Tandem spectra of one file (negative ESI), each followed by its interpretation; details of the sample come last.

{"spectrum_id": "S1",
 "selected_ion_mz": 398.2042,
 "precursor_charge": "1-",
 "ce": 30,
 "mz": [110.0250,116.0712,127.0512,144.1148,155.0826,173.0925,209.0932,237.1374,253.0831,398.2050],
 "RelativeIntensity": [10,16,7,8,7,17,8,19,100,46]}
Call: Fragments with one fitting formula: 155.0826 C7H11N2O2-, 144.1148 C6H14N3O-, 127.0512 C5H7N2O2-, 110.0250 C5H4NO2-. Formula: undetermined. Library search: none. RT = 101 s

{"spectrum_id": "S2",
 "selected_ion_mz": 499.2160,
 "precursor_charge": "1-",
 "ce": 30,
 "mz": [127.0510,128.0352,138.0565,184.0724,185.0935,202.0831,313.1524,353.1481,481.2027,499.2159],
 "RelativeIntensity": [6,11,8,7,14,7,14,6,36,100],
 "label": ["C5H7N2O2-","C5H6NO3-","C7H8NO2-","C7H10N3O3-","C8H13N2O3-","C7H12N3O4-","C13H21N4O5-","C17H23NO7-•","","precursor"]}
Call: Likely formula C20H32N6O9 ([M-H]-, ion C20H31N6O9-). RT = 102 s

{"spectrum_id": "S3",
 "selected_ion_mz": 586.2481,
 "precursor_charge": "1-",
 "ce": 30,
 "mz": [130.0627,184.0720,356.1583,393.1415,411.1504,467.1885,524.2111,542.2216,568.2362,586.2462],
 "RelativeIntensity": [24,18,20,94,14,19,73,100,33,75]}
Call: Mass differences fit H2O to 568.2362. Formula: undetermined. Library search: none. RT = 102 s

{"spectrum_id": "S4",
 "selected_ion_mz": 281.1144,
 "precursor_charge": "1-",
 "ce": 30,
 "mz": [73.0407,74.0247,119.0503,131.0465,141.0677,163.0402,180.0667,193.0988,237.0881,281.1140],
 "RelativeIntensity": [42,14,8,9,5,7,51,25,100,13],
 "label": ["C2H5N2O-","C2H4NO2-","C8H7O-","C4H7N2O3-","C6H9N2O2-","C9H7O3-","C9H10NO3-","C10H13N2O2- (loss of C3H4O3)","C11H13N2O4- (loss of C2H4O)","precursor"]}
Call: Likely Thr-Tyr, CC(O)C(N)C(=O)NC(Cc1ccc(O)cc1)C(=O)O or a close isomer (C13H18N2O5, [M-H]-). Class: Carboxylic acids and derivatives. RT = 104 s.
Chance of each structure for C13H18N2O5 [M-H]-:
  Thr-Tyr, CC(O)C(N)C(=O)NC(Cc1ccc(O)cc1)C(=O)O: 0.74
  something else: 0.26

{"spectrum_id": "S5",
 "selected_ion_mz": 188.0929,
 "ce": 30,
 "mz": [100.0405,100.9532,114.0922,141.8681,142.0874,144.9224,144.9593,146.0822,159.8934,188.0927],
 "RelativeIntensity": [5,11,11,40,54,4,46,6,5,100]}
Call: Composition C8H14NO4-; not identified further. RT = 104 s

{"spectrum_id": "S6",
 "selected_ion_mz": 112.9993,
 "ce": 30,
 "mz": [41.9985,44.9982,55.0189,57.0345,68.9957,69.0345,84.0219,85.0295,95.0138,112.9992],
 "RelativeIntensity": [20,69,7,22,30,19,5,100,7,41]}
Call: Likely formula C3H2N2O3 ([M-H]-, ion C3HN2O3-). The spectrum may be mixed. RT = 111 s

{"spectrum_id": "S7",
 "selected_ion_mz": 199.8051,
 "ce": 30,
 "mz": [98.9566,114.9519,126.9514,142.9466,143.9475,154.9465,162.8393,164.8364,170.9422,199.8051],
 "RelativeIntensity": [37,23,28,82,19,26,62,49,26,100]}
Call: Reads as inorganic or metal-containing ion. The spectrum may be mixed. RT = 118 s

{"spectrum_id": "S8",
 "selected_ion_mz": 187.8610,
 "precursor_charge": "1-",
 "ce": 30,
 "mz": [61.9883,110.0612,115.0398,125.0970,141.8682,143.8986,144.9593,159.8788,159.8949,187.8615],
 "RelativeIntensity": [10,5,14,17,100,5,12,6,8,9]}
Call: Reads as inorganic or metal-containing ion. The spectrum may be mixed. RT = 121 s

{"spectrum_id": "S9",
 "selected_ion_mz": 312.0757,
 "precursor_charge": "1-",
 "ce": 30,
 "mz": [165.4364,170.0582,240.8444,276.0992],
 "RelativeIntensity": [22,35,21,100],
 "label": ["","","","C13H14N3O4- (loss of HCl)"]}
Call: Ion formula probably C13H15ClN3O4-. RT = 122 s

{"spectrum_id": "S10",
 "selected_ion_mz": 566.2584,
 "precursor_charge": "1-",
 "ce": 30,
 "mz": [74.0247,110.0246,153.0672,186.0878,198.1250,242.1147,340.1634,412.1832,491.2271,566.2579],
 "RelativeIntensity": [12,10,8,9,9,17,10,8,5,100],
 "label": ["C2H4NO2-","C5H4NO2-","C7H9N2O2-","C7H12N3O3-","C9H16N3O2-","C10H16N3O4-","C14H22N5O5-","C17H26N5O7-","C22H31N6O7- (loss of C2H5NO2)","precursor"]}
Call: Likely formula C24H37N7O9 ([M-H]-, ion C24H36N7O9-). Class: Polypeptides. RT = 125 s.
Chance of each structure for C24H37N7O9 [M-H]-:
  CC(NC(=O)C1CCCN1C(=O)CNC(=O)C1CC(O)CN1C(=O)CNC(=O)C1CCCN1)C(=O)NCC(=O)O (in silico): 0.10
  something else: 0.90

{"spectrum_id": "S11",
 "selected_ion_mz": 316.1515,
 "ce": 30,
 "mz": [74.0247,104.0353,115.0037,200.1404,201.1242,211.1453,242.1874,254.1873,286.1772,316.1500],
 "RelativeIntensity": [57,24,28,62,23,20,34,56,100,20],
 "label": ["C2H4NO2-","C3H6NO3-","C4H3O4-","C9H18N3O2-","C9H17N2O3-","C11H19N2O2-","","","","precursor"]}
Call: Composition C13H22N3O6-; not identified further. The spectrum may be mixed. RT = 126 s

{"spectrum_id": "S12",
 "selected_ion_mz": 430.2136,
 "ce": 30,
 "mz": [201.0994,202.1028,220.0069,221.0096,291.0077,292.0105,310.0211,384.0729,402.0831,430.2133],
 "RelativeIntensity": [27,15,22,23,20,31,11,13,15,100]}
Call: Ion formula probably C17H29N6O7-. The selected precursor is its M+1 isotope peak. RT = 127 s

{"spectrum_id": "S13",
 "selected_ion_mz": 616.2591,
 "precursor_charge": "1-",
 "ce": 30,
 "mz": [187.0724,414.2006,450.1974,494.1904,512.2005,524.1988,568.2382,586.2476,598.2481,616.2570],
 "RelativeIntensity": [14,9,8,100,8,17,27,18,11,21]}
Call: Mass differences fit H2O to 598.2481, CH2O to 586.2476. Formula: undetermined. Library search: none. RT = 132 s

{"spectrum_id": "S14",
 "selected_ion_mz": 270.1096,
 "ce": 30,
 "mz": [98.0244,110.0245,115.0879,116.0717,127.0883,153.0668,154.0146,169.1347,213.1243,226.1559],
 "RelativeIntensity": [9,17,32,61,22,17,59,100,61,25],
 "label": ["C4H4NO2-","C5H4NO2-","C5H11N2O-","C5H10NO2-","C6H11N2O-","C7H9N2O2-","C6H4NO4-","","",""]}
Call: Ion formula probably C11H16N3O5-. The spectrum may be mixed. RT = 136 s

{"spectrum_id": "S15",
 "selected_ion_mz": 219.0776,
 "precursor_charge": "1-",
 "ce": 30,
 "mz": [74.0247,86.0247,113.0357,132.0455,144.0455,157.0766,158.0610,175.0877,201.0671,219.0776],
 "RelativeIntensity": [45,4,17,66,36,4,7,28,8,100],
 "label": ["C2H4NO2-","C3H4NO2-","C4H5N2O2-","C8H6NO- (loss of C3H5NO2)","C9H6NO- (loss of C2H5NO2)","C10H9N2- (loss of CH2O3)","C10H8NO- (loss of CH3NO2)","C10H11N2O- (loss of CO2)","C11H9N2O2- (loss of H2O)","precursor"]}
Call: [M-H]- of C11H12N2O3; best candidate, uncertain: Oxindolylalanine, NC(CC1C(=O)Nc2ccccc21)C(=O)O. Class: Indoles and derivatives. RT = 137 s.
Chance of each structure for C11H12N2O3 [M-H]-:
  Oxindolylalanine, NC(CC1C(=O)Nc2ccccc21)C(=O)O: 0.60
  2-amino-3-(3-hydroxyindol-3-yl)propanoic acid, NC(CC1(O)C=Nc2ccccc21)C(=O)O: 0.04
  O=C(O)C1CC2c3ccccc3NOC2N1: 0.03
  something else: 0.33

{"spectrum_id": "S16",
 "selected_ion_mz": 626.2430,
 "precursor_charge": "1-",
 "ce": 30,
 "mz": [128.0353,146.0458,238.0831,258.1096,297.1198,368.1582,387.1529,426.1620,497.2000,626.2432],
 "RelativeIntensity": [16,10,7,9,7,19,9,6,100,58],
 "label": ["C5H6NO3-","C5H8NO4-","C10H12N3O4-","C10H16N3O5-","","C15H22N5O6-","C15H23N4O8-","","C20H29N6O9-","precursor"]}
Call: Likely formula C25H37N7O12 ([M-H]-, ion C25H36N7O12-). RT = 139 s

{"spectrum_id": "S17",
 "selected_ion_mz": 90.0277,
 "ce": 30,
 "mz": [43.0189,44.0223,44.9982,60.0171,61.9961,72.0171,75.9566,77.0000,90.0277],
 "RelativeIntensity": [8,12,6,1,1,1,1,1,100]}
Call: Composition C3H5O3-; not identified further. The selected precursor is its M+1 isotope peak. RT = 140 s

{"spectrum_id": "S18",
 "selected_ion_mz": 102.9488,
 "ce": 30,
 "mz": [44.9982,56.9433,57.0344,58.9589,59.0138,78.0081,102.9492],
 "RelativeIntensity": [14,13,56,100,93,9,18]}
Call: Mass differences fit CO2 to 58.9589, CH2O2 to 56.9433. Formula: undetermined. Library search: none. RT = 142 s

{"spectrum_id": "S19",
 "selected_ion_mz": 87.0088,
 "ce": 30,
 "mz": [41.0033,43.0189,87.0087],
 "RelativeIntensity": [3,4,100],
 "label": ["C2HO- (loss of CH2O2)","C2H3O- (loss of CO2)","precursor"]}
Call: Composition C3H3O3-; not identified further. RT = 145 s

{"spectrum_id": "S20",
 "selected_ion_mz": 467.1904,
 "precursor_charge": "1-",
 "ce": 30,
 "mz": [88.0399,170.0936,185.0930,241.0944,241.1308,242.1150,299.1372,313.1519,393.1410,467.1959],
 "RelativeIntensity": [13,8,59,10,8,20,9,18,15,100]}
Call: Fragments with one fitting formula: 170.0936 C7H12N3O2-. Ranked ion formulas (unconfirmed): C19H27N6O8- (84% of fragment height). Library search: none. RT = 146 s

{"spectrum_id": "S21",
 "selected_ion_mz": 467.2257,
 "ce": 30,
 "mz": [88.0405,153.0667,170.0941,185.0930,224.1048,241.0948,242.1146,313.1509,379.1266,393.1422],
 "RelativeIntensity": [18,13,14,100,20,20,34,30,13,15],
 "label": ["C3H6NO2-","C7H9N2O2-","C7H12N3O2-","C8H13N2O3-","C10H14N3O3-","C9H13N4O4-","C10H16N3O4-","C13H21N4O5-","C16H19N4O7- (loss of C4H12N2)","C17H21N4O7- (loss of C3H10N2)"]}
Call: Ion formula probably C20H31N6O7-. The spectrum may be mixed. RT = 146 s

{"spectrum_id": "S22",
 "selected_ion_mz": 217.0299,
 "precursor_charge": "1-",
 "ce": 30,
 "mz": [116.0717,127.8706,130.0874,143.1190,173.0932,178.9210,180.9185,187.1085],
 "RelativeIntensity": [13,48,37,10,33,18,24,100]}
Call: Formula: undetermined. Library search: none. RT = 152 s

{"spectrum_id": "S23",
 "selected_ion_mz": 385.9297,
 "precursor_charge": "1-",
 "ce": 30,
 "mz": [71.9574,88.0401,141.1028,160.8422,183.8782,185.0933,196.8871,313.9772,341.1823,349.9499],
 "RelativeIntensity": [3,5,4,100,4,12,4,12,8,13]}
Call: Reads as inorganic or metal-containing ion. RT = 159 s

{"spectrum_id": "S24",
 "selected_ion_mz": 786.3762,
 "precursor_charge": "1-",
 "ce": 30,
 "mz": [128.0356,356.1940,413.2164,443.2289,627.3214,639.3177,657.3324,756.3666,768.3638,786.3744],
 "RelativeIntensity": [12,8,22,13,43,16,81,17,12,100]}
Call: Mass differences fit CH2O to 756.3666, C5H7NO3 to 657.3324. Fragments with one fitting formula: 128.0356 C5H6NO3-. Formula: undetermined. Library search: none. RT = 162 s

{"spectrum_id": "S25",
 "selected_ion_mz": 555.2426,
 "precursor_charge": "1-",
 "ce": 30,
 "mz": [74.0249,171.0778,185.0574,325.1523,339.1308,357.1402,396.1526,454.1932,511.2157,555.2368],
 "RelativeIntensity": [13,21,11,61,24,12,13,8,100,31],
 "label": ["C2H4NO2-","C7H11N2O3-","","C14H21N4O5-","","","C16H22N5O7-","C19H28N5O8-","C21H31N6O9- (loss of C2H4O)","precursor"]}
Call: [M-H]- of C23H36N6O10; a weak lead is CC(O)C(NC(=O)C(CCC(=O)O)NC(=O)C1CCCN1C(=O)CN)C(=O)N1CCCC1C(=O)NCC(=O)O or something close to it. RT = 162 s

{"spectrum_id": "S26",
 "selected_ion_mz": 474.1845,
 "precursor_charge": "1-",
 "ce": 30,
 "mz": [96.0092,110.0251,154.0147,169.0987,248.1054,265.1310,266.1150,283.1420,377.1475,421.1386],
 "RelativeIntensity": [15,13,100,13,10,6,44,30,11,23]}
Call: Fragments with one fitting formula: 169.0987 C8H13N2O2-, 154.0147 C6H4NO4-, 110.0251 C5H4NO2-, 96.0092 C4H2NO2-. Ranked ion formulas (unconfirmed): C18H28N5O10- (80% of fragment height). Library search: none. RT = 163 s

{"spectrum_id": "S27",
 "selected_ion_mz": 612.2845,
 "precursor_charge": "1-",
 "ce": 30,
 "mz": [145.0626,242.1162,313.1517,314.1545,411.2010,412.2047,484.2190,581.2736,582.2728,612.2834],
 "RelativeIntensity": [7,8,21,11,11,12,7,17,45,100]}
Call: Likely formula C25H40N8O10 ([M-H]-, ion C25H39N8O10-). The selected precursor is its M+1 isotope peak. RT = 164 s

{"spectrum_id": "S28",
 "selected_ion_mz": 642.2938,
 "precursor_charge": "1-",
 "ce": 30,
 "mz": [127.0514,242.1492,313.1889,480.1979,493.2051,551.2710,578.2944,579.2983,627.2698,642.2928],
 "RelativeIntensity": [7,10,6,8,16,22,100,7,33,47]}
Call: Fragments with one fitting formula: 127.0514 C5H7N2O2-. Formula: undetermined. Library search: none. RT = 165 s

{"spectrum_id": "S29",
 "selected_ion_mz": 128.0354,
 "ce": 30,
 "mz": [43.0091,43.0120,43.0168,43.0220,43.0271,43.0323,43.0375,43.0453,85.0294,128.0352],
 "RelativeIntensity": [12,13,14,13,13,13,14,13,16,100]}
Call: Composition C5H6NO3-; not identified further. May be an in-source fragment. Much of the strong signal is not assigned to this ion. RT = 166 s

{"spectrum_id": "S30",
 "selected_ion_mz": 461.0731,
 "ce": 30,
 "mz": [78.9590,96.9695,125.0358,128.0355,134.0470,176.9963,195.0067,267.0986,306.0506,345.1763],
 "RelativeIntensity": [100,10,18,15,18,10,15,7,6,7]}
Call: Fragments with one fitting formula: 134.0470 C5H4N5-, 128.0355 C5H6NO3-, 125.0358 C5H5N2O2-. Formula: undetermined. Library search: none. RT = 166 s

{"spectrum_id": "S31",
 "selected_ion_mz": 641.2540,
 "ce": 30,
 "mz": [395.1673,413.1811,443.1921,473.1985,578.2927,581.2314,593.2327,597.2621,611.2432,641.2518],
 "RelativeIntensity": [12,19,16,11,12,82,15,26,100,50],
 "label": ["C15H27N2O10-","","","","","C23H33N8O10- (loss of C2H4O2)","C24H33N8O10- (loss of CH4O2)","","C24H35N8O11- (loss of CH2O)","precursor"]}
Call: Ion formula probably C25H37N8O12-. RT = 167 s

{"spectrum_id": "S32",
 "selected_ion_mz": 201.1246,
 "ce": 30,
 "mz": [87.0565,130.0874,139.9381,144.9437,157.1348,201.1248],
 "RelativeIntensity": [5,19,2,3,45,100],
 "label": ["C3H7N2O-","C6H12NO2- (loss of C3H5NO)","","","C8H17N2O- (loss of CO2)","precursor"]}
Call: [M-H]- of C9H18N2O3; a weak lead is Ala-Leu, CC(C)CC(NC(=O)C(C)N)C(=O)O or something close to it. RT = 168 s.
Chance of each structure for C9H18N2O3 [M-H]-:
  Ala-Leu, CC(C)CC(NC(=O)C(C)N)C(=O)O: 0.55
  Ala-Ile, CCC(C)C(NC(=O)C(C)N)C(=O)O: 0.12
  something else: 0.33

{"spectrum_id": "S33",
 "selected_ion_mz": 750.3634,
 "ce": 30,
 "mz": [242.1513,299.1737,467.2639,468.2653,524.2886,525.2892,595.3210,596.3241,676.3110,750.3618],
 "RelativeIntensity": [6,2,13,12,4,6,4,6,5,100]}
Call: Formula: undetermined. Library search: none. RT = 170 s

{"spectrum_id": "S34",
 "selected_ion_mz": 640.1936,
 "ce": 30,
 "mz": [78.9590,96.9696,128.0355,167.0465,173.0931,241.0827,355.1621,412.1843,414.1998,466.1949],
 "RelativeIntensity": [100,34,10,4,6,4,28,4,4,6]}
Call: Fragments with one fitting formula: 173.0931 C7H13N2O3-, 128.0355 C5H6NO3-. Formula: undetermined. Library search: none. The spectrum may be mixed. RT = 174 s

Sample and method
Organism or sample type: Lacticaseibacillus casei
MS platform: Thermo Orbitrap Exploris 120
Medium: MRS
Dose: 1.5 mM
Method: negative ion mode, reversed phase
Time: 2 hours
Genotype: wild type
Material: bacterial cells
Treatment: hydrogen peroxide oxidative stress
Project: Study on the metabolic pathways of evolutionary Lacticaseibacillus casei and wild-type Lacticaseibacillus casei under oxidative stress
